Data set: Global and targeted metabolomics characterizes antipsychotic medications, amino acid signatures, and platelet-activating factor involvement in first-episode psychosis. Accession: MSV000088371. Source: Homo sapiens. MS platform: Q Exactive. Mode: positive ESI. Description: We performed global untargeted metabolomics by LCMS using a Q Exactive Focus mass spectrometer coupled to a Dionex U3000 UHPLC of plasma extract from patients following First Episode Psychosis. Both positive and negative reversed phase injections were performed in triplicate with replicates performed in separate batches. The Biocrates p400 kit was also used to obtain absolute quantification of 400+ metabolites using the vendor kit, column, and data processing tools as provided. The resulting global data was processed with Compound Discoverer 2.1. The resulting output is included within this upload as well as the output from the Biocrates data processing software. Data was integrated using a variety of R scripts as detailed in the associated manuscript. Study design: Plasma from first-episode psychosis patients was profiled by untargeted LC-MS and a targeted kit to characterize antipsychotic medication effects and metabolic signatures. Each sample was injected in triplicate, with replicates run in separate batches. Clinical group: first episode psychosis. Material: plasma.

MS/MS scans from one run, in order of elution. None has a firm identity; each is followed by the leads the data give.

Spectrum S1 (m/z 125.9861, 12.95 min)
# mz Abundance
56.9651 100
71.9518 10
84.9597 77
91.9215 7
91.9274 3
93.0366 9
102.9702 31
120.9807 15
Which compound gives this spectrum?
Likely inorganic or metal-containing ion.

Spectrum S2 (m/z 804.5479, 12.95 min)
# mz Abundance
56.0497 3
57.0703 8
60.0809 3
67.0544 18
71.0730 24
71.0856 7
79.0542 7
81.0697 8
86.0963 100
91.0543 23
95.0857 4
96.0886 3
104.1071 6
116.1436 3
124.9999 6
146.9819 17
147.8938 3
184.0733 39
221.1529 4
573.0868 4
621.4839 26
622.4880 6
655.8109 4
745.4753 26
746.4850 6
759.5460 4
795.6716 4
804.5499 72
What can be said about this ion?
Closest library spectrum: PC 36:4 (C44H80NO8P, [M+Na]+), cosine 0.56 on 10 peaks; too weak to name it. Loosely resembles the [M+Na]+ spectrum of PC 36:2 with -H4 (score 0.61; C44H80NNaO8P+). Mass differences fit C3H9N to 745.4753. Small ions: 104.1071 C5H14NO+, 91.0543 C7H7+, 86.0963 C5H12N+, 81.0697 C6H9+, 79.0542 C6H7+, 71.0856 C5H11+, 67.0544 C5H7+, 57.0703 C4H9+.

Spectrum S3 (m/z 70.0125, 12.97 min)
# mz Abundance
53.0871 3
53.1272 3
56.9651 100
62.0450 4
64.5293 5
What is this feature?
Likely inorganic or metal-containing ion. This scan alone may not settle the call.

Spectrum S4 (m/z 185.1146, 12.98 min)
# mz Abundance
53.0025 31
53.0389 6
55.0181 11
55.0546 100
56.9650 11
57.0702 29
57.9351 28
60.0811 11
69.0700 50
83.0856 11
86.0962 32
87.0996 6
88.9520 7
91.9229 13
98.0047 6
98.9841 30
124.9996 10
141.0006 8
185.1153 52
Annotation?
Small ions: 60.0811 C3H10N+, 57.0702 C4H9+.

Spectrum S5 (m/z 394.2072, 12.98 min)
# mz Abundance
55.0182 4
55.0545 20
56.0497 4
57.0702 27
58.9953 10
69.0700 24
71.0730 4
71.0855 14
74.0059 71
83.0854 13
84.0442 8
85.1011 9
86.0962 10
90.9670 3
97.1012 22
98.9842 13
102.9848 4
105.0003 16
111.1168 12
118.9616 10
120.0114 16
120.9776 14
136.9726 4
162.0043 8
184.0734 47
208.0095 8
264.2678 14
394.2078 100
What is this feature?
Ranked ion formulas (unconfirmed): C18H36NO4S2+ 0.76. Top candidate: [M+H]+ of C18H35NO4S2. Assuming C18H36NO4S2+: peaks explained: 208.0095 C6H10NO3S2+, 162.0043 C5H8NOS2+, 136.9726 C3H5O2S2+, 120.9776 C3H5OS2+, 120.0114 C3H6NO2S+, 118.9616 C3H3OS2+, 111.1168 C8H15+, 105.0003 C3H5O2S+, 102.9848 C3H3O2S+, 97.1012 C7H13+, 90.9670 C2H3S2+, 86.0962 C5H12N+, 85.1011 C6H13+, 84.0442 C4H6NO+, 83.0854 C6H11+, 74.0059 C2H4NS+, 71.0855 C5H11+, 69.0700 C5H9+, 58.9953 C2H3S+, 57.0702 C4H9+, 56.0497 C3H6N+, 55.0545 C4H7+, 55.0182 C3H3O+.

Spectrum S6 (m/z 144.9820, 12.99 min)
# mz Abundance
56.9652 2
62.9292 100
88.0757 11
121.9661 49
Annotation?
Likely inorganic or metal-containing ion.

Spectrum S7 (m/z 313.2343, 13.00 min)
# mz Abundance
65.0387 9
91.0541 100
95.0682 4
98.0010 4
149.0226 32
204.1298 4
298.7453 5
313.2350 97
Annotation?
Small ions: 91.0541 C7H7+, 65.0387 C5H5+.

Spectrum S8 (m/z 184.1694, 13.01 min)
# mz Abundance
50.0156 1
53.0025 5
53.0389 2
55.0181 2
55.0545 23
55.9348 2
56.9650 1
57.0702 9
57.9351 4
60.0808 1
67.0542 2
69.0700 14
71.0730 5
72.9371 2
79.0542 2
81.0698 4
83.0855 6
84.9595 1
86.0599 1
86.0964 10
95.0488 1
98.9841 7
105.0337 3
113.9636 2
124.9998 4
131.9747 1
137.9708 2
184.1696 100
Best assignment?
C11H22NO+; most likely C11H21NO as [M+H]+. No structure assigned.
Peak assignments: 53.0025 = C3HO+; 53.0389 = C4H5+; 55.0181 = C3H3O+; 55.0545 = C4H7+; 57.0702 = C4H9+; 60.0808 = C3H10N+; 67.0542 = C5H7+; 69.0700 = C5H9+; 79.0542 = C6H7+; 81.0698 = C6H9+; 83.0855 = C6H11+; 86.0599 = C4H8NO+ (C7H14 lost); 86.0964 = C5H12N+ (C6H10O lost); 95.0488 = C6H7O+ (C5H15N lost); 184.1696 = precursor
